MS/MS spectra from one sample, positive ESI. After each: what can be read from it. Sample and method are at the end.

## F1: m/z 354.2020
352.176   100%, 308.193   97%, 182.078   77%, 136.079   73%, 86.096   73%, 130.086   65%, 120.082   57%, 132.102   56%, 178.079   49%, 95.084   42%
Fragments with one fitting formula: 132.102 C6H14NO2+, 86.096 C5H12N+. No formula scored well. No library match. Elutes at 132 s.

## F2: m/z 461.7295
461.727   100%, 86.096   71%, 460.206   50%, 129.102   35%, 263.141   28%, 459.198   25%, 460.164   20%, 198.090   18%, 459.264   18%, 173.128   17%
Fragments with one fitting formula: 173.128 C8H17N2O2+. No formula scored well. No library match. Elutes at 134 s.

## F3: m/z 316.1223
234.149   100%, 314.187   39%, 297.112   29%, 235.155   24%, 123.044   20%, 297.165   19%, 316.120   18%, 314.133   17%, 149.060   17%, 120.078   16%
Fragments with one fitting formula: 123.044 C7H7O2+. No formula scored well. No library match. Elutes at 146 s.

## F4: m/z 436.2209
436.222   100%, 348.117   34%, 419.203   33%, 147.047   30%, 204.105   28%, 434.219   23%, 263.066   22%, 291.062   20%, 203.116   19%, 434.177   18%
Tentative composition C25H30N3O4+. A better scan would help confirm this. Much of the strong signal is not assigned to this ion. Elutes at 173 s.

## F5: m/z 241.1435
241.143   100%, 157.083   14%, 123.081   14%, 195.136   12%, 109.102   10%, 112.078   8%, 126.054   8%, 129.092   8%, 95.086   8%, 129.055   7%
Neutral losses: C5H8O4 to 109.102, C6H10O4 to 95.086. Tentative composition C13H21O4+. Elutes at 180 s.

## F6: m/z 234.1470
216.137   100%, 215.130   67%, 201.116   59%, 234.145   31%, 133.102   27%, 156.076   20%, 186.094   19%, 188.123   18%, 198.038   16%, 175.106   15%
Neutral losses: H2O to 216.137. No formula scored well. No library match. Elutes at 185 s.

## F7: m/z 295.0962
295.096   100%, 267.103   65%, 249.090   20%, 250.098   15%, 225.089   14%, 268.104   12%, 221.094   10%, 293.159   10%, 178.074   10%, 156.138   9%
Neutral losses: CH2O2 to 249.090. Tentative composition C18H15O4+. Elutes at 200 s.

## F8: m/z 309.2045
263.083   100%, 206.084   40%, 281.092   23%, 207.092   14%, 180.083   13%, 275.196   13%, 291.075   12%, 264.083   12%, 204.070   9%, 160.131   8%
Tentative composition C18H29O4+. A better scan would help confirm this. Much of the strong signal is not assigned to this ion. Elutes at 228 s.

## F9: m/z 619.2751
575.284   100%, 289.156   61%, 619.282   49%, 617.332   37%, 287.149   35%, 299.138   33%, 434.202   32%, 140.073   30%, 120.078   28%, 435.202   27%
Neutral losses: CO2 to 575.284. Tentative composition C33H39N4O8+. A better scan would help confirm this. Elutes at 262 s.
Candidates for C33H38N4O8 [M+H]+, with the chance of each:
- APC, CCc1c2c(nc3ccc(OC(=O)N4CCC(NCCCCC(=O)O)CC4)cc13)-c1cc3c(c(=O)n1C2)COC(=O)C3(O)CC, p=0.24
- not listed, p=0.76

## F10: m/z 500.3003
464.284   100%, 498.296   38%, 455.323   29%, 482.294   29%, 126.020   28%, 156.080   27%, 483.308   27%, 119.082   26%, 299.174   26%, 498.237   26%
Tentative composition C29H42NO6+. Elutes at 267 s.

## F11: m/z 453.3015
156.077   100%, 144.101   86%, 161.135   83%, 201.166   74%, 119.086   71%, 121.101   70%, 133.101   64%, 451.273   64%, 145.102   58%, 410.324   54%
Tentative composition C29H41O4+. A better scan would help confirm this. Elutes at 269 s.

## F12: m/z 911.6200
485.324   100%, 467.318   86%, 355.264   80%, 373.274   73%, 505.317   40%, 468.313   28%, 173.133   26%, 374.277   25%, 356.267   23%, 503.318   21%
No formula scored well. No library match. Elutes at 302 s.

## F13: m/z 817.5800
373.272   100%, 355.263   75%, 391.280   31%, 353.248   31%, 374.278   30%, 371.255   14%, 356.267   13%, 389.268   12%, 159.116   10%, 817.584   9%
The ion is C48H81O10+. Elutes at 308 s.

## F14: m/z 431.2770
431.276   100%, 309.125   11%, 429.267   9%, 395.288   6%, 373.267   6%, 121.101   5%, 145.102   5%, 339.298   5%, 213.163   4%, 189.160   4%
Tentative composition C24H40NaO5+. A better scan would help confirm this. Elutes at 311 s.

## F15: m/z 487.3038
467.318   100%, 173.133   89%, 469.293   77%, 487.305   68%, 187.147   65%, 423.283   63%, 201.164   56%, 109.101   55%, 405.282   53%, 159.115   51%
Neutral losses: H2O to 469.293. Tentative composition C29H43O6+. A better scan would help confirm this. Elutes at 316 s.

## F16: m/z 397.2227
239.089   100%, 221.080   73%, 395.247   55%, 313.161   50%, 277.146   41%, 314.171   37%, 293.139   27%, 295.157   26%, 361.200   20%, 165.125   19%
Tentative composition C21H33O7+. A better scan would help confirm this. Much of the strong signal is not assigned to this ion. Elutes at 317 s.

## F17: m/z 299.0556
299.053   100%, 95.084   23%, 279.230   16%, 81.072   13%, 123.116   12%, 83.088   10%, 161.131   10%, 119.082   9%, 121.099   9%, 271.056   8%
Tentative composition C16H11O6+. A better scan would help confirm this. Elutes at 324 s.

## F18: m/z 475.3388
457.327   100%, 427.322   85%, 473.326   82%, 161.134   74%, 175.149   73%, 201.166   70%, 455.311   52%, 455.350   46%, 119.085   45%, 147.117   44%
Fragments with one fitting formula: 119.085 C9H11+. No formula scored well. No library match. Elutes at 339 s.

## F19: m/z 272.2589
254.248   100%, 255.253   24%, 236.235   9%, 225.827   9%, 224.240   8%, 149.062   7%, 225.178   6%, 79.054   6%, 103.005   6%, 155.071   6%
Neutral losses: H2O to 254.248. The ion is C16H34NO2+. A better scan would help confirm this. Elutes at 359 s.

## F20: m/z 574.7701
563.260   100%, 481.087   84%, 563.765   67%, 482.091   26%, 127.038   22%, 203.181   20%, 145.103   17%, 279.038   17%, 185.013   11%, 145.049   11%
Fragments with one fitting formula: 145.049 C6H9O4+, 127.038 C6H7O3+. No formula scored well. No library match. Elutes at 372 s.

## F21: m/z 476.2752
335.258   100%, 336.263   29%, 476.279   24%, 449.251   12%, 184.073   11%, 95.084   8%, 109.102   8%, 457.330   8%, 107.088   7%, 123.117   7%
The ion is C23H43NO7P+. Class: Glycerophospholipids. A better scan would help confirm this. Elutes at 395 s.

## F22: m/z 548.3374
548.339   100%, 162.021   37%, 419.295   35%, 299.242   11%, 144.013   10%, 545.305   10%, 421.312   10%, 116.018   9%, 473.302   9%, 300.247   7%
Neutral losses: C5H7NO3 to 419.295. No formula scored well. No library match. Elutes at 398 s.

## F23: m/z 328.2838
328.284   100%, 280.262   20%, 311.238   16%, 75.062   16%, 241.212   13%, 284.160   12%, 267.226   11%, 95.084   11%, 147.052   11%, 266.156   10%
Tentative composition C19H38NO3+. Elutes at 408 s.

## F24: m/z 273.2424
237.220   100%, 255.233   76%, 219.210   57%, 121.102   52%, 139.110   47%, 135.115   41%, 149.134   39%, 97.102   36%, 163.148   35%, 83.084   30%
Neutral losses: H2O to 255.233, 3 H2O to 219.210. The ion is C16H33O3+. A better scan would help confirm this. Elutes at 435 s.

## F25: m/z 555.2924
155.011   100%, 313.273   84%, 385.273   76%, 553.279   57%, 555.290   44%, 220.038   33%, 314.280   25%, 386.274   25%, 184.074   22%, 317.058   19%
Tentative composition C30H44NaO8+. Elutes at 442 s.

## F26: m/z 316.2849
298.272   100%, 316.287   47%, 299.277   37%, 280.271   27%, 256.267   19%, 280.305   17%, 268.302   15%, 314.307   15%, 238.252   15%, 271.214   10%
Tentative composition C18H38NO3+. A better scan would help confirm this. Elutes at 449 s.

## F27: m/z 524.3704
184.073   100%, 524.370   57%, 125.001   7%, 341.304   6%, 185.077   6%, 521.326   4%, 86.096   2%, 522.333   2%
The ion is C26H55NO7P+. A better scan would help confirm this. Elutes at 494 s.

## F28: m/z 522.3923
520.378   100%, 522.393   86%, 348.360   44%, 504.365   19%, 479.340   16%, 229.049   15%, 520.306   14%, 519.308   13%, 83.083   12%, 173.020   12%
Tentative composition C27H57NO6P+. A better scan would help confirm this. Elutes at 578 s.

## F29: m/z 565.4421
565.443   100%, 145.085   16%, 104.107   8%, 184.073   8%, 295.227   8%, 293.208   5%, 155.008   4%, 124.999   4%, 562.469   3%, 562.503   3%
Fragments with one fitting formula: 104.107 C5H14NO+. No formula scored well. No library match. Elutes at 592 s.

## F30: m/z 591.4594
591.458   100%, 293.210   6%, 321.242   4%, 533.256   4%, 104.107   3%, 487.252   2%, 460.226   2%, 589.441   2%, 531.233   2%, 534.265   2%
Fragments with one fitting formula: 104.107 C5H14NO+. No formula scored well. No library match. Elutes at 603 s.

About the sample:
Organism: Mus musculus
MS platform: maXis
Preparation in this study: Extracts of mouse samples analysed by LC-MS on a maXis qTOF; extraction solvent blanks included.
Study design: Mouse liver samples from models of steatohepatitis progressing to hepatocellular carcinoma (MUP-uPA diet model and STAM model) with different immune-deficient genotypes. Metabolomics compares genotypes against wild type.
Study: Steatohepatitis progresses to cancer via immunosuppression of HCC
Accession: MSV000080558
